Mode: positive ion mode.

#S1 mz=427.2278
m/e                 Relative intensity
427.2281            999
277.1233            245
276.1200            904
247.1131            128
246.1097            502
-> Ion formula probably C23H33NNaO5+. The selected precursor is its M+1 isotope peak. Estimated probability 0.60. Retention time: 227 s.

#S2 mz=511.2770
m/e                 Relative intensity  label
511.2772            999                 precursor
493.2659            10
475.3601            10
474.3572            11
441.2457            27
440.2404            260                 C24H35NNaO5+ (C3H5NO lost)
422.2307            47
362.1761            18
361.1733            278                 C17H26N2NaO5+
332.1652            13
331.1626            150                 C16H24N2NaO4+
291.1382            19
290.1356            290                 C14H21NNaO4+
272.1253            21                  C14H19NNaO3+
260.1253            122                 C13H19NNaO3+
112.0371            16                  C3H7NNaO2+
104.1068            9
-> Ion formula probably C27H40N2NaO6+. Another ion of the same compound would help confirm this. Estimated probability 0.86. Retention time: 228 s.

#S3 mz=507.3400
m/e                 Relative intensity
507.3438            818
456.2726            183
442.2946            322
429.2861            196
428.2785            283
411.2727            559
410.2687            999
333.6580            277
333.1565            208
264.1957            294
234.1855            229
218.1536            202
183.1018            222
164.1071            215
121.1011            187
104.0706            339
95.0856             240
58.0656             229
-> Small ions: 164.1071 C10H14NO+, 121.1011 C9H13+, 104.0706 C4H10NO2+, 95.0856 C7H11+, 58.0656 C3H8N+. No formula scored well. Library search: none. Retention time: 229 s.

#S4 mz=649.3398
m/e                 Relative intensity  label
649.3406            999                 precursor
617.3179            7
586.7450            9
488.2921            34
487.2874            286                 C23H44NaO9+
397.2941            15                  C23H41O5+
396.2888            24
347.0967            26                  C14H19O10+
330.9068            7
264.1931            7
259.7382            9
185.0426            8
158.0815            8
149.0962            7
135.0803            15                  C9H11O+
109.0642            7
81.0697             7
70.0655             7
-> Likely formula C29H54O14 ([M+Na]+, ion C29H54NaO14+). Likely class: Glycerolipids. Estimated probability 0.93. Retention time: 230 s.

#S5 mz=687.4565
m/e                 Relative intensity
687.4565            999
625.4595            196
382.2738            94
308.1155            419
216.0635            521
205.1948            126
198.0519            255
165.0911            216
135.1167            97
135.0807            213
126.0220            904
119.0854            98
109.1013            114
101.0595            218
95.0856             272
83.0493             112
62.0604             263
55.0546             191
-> Small ions: 135.1167 C10H15+, 135.0807 C9H11O+, 119.0854 C9H11+, 109.1013 C8H13+, 101.0595 C5H9O2+, 95.0856 C7H11+, 83.0493 C5H7O+, 62.0604 C2H8NO+, 55.0546 C4H7+. No formula scored well. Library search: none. Retention time: 231 s.

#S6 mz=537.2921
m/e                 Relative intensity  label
537.2928            999                 precursor
441.2436            41
440.2406            396                 C24H35NNaO5+ (C5H7NO lost)
422.2303            40                  C24H33NNaO4+
358.1813            27
357.1786            321                 C18H26N2NaO4+
261.1287            27
260.1252            504                 C13H19NNaO3+
138.0525            64                  C5H9NNaO2+
126.0217            25
123.0839            30
122.0811            438                 C4H12NO3+
119.0854            44                  C9H11+
109.1009            25                  C8H13+
105.0699            35                  C8H9+
104.0704            84                  C4H10NO2+
95.0854             28                  C7H11+
81.0699             19
-> Ion formula probably C29H42N2NaO6+. Another ion of the same compound would help confirm this. Estimated probability 0.75. Retention time: 232 s.

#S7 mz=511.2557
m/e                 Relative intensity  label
511.2554            475                 precursor
285.2417            578                 C17H33O3+
211.2057            999                 C14H27O+
191.0008            500                 C6H7O5S+
132.9953            313                 C4H5O3S+
127.0390            463                 C6H7O3+
111.0440            607                 C6H7O2+
109.1012            370                 C8H13+
109.0284            620                 C6H5O2+
99.0438             263                 C5H7O2+
95.0855             685                 C7H11+
85.1012             329                 C6H13+
85.0284             360                 C4H5O2+
81.0700             345                 C6H9+
73.0286             474                 C3H5O2+
71.0857             554                 C5H11+
69.0338             238                 C4H5O+
57.0703             556                 C4H9+
-> A weak lead: SQMG 14:0, C23H44O11S, [M+H-H2O]+. Estimated probability 0.50. Retention time: 234 s.

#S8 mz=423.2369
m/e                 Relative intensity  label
295.1680            377                 C20H23O2+
227.1269            351                 C12H19O4+
199.1478            407                 C15H19+
195.1010            293                 C11H15O3+
177.0909            804                 C11H13O2+
151.1116            274                 C10H15O+
149.0961            991                 C10H13O+
135.0800            354                 C9H11O+
133.1009            612                 C10H13+
131.0854            482                 C10H11+
121.1010            999                 C9H13+
119.0854            300                 C9H11+
111.0801            400                 C7H11O+
107.0856            320                 C8H11+
105.0698            321                 C8H9+
93.0698             675                 C7H9+
81.0699             364                 C6H9+
71.0857             334                 C5H11+
-> Ion formula probably C23H35O7+. Estimated probability 0.63. Retention time: 235 s.

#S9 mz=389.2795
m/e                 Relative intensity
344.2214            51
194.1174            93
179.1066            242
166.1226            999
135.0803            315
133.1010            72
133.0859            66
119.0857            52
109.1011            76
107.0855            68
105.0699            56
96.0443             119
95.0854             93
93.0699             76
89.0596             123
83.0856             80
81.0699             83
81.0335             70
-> Ranked ion formulas (unconfirmed): C23H37N2O3+ (score 0.77, explains 93%). The first would be C23H36N2O3 as [M+H]+. If C23H37N2O3+: assigned ions: 344.2214 C21H30NO3+, 194.1174 C11H16NO2+, 179.1066 C11H15O2+, 166.1226 C10H16NO+, 135.0803 C9H11O+, 133.1010 C10H13+, 119.0857 C9H11+, 109.1011 C8H13+, 107.0855 C8H11+, 105.0699 C8H9+, 96.0443 C5H6NO+, 95.0854 C7H11+, 93.0699 C7H9+, 83.0856 C6H11+, 81.0699 C6H9+, 81.0335 C5H5O+. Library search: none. Retention time: 235 s.

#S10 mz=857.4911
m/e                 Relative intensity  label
441.2437            103
440.2404            999                 C24H35NNaO5+
290.1355            155                 C14H21NNaO4+
260.1252            195                 C13H19NNaO3+
-> Ion formula probably C48H70N2NaO10+. Estimated probability 0.52. Retention time: 236 s.

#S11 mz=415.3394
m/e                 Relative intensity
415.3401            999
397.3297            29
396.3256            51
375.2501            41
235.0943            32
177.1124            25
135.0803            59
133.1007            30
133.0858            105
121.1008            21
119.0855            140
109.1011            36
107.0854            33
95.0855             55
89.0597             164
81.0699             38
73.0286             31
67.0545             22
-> Mass differences fit H2O to 397.3297. Ranked ion formulas (unconfirmed): C24H47O5+ (score 0.77, explains 79%). The first would be C24H46O5 as [M+H]+. If C24H47O5+: fragment formulas: 397.3297 C24H45O4+, 135.0803 C9H11O+, 133.1007 C10H13+, 121.1008 C9H13+, 119.0855 C9H11+, 109.1011 C8H13+, 107.0854 C8H11+, 95.0855 C7H11+, 81.0699 C6H9+, 73.0286 C3H5O2+, 67.0545 C5H7+. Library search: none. Retention time: 238 s.

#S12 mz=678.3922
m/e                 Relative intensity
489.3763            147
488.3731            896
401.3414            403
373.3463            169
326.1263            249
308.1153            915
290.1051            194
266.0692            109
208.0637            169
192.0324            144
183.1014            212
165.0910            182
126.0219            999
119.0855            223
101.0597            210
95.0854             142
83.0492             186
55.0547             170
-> Small ions: 119.0855 C9H11+, 101.0597 C5H9O2+, 95.0854 C7H11+, 83.0492 C5H7O+, 55.0547 C4H7+. Ranked ion formulas (unconfirmed): C33H57N3NaO10+ (score 0.11, explains 100%). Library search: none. Retention time: 238 s.

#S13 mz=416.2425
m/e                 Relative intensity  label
239.1466            62
238.1435            959                 C13H20NO3+
220.1331            373                 C13H18NO2+
193.1415            52
192.1380            999                 C12H18NO+
179.1064            116                 C11H15O2+
164.1434            46                  C11H18N+
161.0959            62                  C11H13O+
151.1116            69                  C10H15O+
135.0802            736                 C9H11O+
133.1008            50                  C10H13+
133.0858            85
122.0599            72                  C7H8NO+
120.0886            66
119.0854            406                 C9H11+
89.0596             163
81.0335             185                 C5H5O+
73.0285             63                  C3H5O2+
-> Ion formula probably C24H34NO5+. Estimated probability 0.77. Retention time: 240 s.

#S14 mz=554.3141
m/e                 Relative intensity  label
518.2950            292                 C29H44NO5S+ (2 H2O lost)
429.2992            271                 C27H41O4+
411.2893            610                 C27H39O3+
393.2784            382                 C27H37O2+
311.2568            798                 C19H35O3+
237.2211            999                 C16H29O+
219.2105            728                 C16H27+
149.1325            373                 C11H17+
135.1169            552                 C10H15+
126.0219            844                 C2H8NO3S+
123.1166            384                 C9H15+
121.1010            678                 C9H13+
109.1011            449                 C8H13+
97.1012             286                 C7H13+
95.0854             679                 C7H11+
83.0856             485                 C6H11+
81.0700             551                 C6H9+
69.0701             309                 C5H9+
-> Ion formula probably C29H48NO7S+. Estimated probability 0.63. Retention time: 241 s.

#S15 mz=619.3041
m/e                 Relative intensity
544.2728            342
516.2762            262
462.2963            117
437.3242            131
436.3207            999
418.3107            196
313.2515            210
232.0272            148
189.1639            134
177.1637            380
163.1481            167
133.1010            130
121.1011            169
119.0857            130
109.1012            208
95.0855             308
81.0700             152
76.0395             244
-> Mass differences fit C2H5NO2 to 544.2728. Small ions: 163.1481 C12H19+, 133.1010 C10H13+, 121.1011 C9H13+, 119.0857 C9H11+, 109.1012 C8H13+, 95.0855 C7H11+, 81.0700 C6H9+, 76.0395 C2H6NO2+. No formula scored well. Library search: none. Retention time: 241 s.

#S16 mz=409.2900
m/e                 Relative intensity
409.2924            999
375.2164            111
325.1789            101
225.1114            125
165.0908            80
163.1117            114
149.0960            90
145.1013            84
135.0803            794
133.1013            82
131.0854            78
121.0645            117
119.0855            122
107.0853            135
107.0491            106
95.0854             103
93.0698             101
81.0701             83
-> Small ions: 163.1117 C11H15O+, 149.0960 C10H13O+, 145.1013 C11H13+, 135.0803 C9H11O+, 133.1013 C10H13+, 131.0854 C10H11+, 119.0855 C9H11+, 107.0853 C8H11+, 107.0491 C7H7O+, 95.0854 C7H11+, 93.0698 C7H9+, 81.0701 C6H9+. Ranked ion formulas (unconfirmed): C19H41N2O7+ (score 0.09, explains 85%). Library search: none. Retention time: 242 s.

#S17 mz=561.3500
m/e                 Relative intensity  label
414.3011            640                 C26H40NO3+
396.2897            475                 C26H38NO2+
340.2263            497                 C22H30NO2+
299.2574            582                 C18H35O3+
264.1955            332                 C16H26NO2+
250.1433            612                 C14H20NO3+
222.1488            999                 C13H20NO2+
220.1694            328                 C14H22NO+
178.1226            295                 C11H16NO+
166.1230            470                 C10H16NO+
163.1117            580                 C11H15O+
150.0914            425                 C9H12NO+
149.0959            345                 C10H13O+
135.0804            889                 C9H11O+
109.1012            321                 C8H13+
96.0443             476                 C5H6NO+
95.0855             546                 C7H11+
81.0699             388                 C6H9+
-> Ion formula probably C31H49N2O7+. This scan alone may not settle the call. Estimated probability 0.58. Retention time: 243 s.

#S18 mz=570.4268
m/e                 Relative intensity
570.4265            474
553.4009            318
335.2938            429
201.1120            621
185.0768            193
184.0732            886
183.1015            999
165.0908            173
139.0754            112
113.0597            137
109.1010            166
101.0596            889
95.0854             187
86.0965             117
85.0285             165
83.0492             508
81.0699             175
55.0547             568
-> Mass differences fit NH3 to 553.4009. Ranked ion formulas (unconfirmed): C34H56N3O4+ (score 0.62, explains 96%); C32H61NO5P+ (score 0.16, explains 96%). If C34H56N3O4+: main product ions: 553.4009 C34H53N2O4+, 335.2938 C22H39O2+, 201.1120 C10H17O4+, 183.1015 C10H15O3+, 165.0908 C10H13O2+, 139.0754 C8H11O2+, 113.0597 C6H9O2+, 109.1010 C8H13+, 101.0596 C5H9O2+, 95.0854 C7H11+, 86.0965 C5H12N+, 85.0285 C4H5O2+, 83.0492 C5H7O+, 81.0699 C6H9+, 55.0547 C4H7+. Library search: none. Retention time: 245 s.

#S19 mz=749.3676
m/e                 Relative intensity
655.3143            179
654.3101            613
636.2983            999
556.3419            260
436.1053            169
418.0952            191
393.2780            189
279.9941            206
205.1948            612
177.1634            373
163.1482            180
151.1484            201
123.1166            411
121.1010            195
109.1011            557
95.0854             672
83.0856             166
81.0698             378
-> Small ions: 163.1482 C12H19+, 151.1484 C11H19+, 123.1166 C9H15+, 121.1010 C9H13+, 109.1011 C8H13+, 95.0854 C7H11+, 83.0856 C6H11+, 81.0698 C6H9+. No formula scored well. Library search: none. Retention time: 250 s.

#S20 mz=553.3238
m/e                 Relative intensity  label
553.3243            999                 precursor
483.2915            19
482.2873            158                 C27H41NNaO5+ (C3H5NO lost)
464.2765            66                  C27H39NNaO4+ (C3H7NO2 lost)
441.2430            24
440.2405            205                 C24H35NNaO5+
403.2202            70                  C20H32N2NaO5+
374.2126            19
373.2096            300                 C19H30N2NaO4+
332.1820            47                  C17H27NNaO4+
302.1718            170                 C16H25NNaO3+
290.1356            69                  C14H21NNaO4+
260.1252            171                 C13H19NNaO3+
234.1848            31                  C15H24NO+
183.1019            27                  C10H15O3+
112.0368            51                  C3H7NNaO2+
81.0699             19                  C6H9+
55.0546             17                  C4H7+
-> Likely formula C30H46N2O6 ([M+Na]+, ion C30H46N2NaO6+). Estimated probability 0.81. Retention time: 252 s.

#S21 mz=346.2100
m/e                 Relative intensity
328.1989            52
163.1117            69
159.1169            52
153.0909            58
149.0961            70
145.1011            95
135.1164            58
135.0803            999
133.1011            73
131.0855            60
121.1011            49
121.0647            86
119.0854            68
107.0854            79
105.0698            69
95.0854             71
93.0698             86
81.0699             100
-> Small ions: 163.1117 C11H15O+, 159.1169 C12H15+, 149.0961 C10H13O+, 145.1011 C11H13+, 135.1164 C10H15+, 135.0803 C9H11O+, 133.1011 C10H13+, 131.0855 C10H11+, 121.0647 C8H9O+, 119.0854 C9H11+, 107.0854 C8H11+, 105.0698 C8H9+, 95.0854 C7H11+, 93.0698 C7H9+, 81.0699 C6H9+. Ranked ion formulas (unconfirmed): C17H29N3NaO3+ (score 0.08, explains 100%). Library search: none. Retention time: 253 s.

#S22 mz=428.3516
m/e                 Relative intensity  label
428.3521            999                 precursor
396.3255            49                  C27H42NO+ (CH4O lost)
382.2737            53
364.2635            43
275.2365            40                  C19H31O+
163.1116            184                 C11H15O+
150.0910            30                  C9H12NO+
149.0960            54                  C10H13O+
145.1011            44                  C11H13+
135.1165            31                  C10H15+
135.0803            139                 C9H11O+
133.1010            30                  C10H13+
122.0963            38                  C8H12N+
121.1008            23                  C9H13+
121.0647            47                  C8H9O+
109.1012            31                  C8H13+
95.0854             47                  C7H11+
81.0699             27                  C6H9+
-> Ion formula probably C28H46NO2+. Estimated probability 0.74. Retention time: 254 s.

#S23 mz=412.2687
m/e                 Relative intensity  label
317.2469            286                 C21H33O2+ (CH5NO4 lost)
311.1995            274                 C21H27O2+
185.1534            307                 C11H21O2+
181.1225            307                 C11H17O2+
163.1117            378                 C11H15O+
145.1010            251                 C11H13+
137.1324            420                 C10H17+
135.0803            999                 C9H11O+
133.1012            246                 C10H13+
121.1012            304                 C9H13+
112.9997            501
111.0804            327                 C7H11O+
109.1011            336                 C8H13+
107.0855            348                 C8H11+
95.0855             667                 C7H11+
93.0698             350                 C7H9+
81.0700             930                 C6H9+
75.0443             248                 C3H7O2+
-> Ion formula probably C22H38NO6+. Estimated probability 0.83. Retention time: 255 s.

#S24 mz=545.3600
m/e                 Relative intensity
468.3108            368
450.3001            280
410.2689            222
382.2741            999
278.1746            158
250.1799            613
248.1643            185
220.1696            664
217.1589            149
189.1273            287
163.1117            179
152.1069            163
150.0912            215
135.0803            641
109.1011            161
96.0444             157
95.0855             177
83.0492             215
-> Small ions: 163.1117 C11H15O+, 152.1069 C9H14NO+, 150.0912 C9H12NO+, 135.0803 C9H11O+, 109.1011 C8H13+, 96.0444 C5H6NO+, 95.0855 C7H11+, 83.0492 C5H7O+. No formula scored well. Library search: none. Retention time: 257 s.

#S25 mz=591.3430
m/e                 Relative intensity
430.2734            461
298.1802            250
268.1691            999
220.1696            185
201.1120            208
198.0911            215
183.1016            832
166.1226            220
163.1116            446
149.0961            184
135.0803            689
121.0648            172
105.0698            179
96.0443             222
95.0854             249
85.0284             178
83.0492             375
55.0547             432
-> Small ions: 166.1226 C10H16NO+, 163.1116 C11H15O+, 149.0961 C10H13O+, 135.0803 C9H11O+, 121.0648 C8H9O+, 105.0698 C8H9+, 96.0443 C5H6NO+, 95.0854 C7H11+, 85.0284 C4H5O2+, 83.0492 C5H7O+, 55.0547 C4H7+. Ranked ion formulas (unconfirmed): C35H47N2O6+ (score 0.10, explains 100%). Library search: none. Retention time: 257 s.

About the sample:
Source given for the study: environmental samples
Mass spectrometer: Q Exactive
Preparation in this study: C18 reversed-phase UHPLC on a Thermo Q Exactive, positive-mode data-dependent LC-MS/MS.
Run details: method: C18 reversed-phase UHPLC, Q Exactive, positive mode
Study: EMP 500 Metabolomics
MassIVE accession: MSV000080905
